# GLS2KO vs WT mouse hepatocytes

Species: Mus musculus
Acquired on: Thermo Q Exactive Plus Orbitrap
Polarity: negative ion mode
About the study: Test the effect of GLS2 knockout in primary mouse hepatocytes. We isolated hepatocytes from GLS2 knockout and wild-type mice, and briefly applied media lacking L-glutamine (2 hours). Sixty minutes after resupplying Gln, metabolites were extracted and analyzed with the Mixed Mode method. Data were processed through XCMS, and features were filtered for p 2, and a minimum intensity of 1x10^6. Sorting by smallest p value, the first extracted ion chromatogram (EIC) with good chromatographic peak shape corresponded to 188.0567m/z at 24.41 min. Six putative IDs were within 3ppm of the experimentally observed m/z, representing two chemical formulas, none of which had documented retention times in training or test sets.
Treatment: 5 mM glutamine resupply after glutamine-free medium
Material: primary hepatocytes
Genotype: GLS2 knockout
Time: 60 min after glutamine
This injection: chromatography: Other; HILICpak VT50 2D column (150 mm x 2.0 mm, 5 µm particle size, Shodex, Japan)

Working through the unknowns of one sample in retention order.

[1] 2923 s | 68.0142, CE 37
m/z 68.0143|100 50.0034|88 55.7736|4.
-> Composition C3H2NO-; not identified further. Another ion of the same compound would help confirm this. (p = 0.98).
Annotated peaks: 68.0143 precursor; 50.0034 C3N- (loss of H2O)

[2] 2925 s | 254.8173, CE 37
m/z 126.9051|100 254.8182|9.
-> Reads as inorganic or metal-containing ion. (p = 0.65)

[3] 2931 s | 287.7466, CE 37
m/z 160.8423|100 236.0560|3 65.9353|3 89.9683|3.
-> Reads as inorganic or metal-containing ion. (p = 0.65)
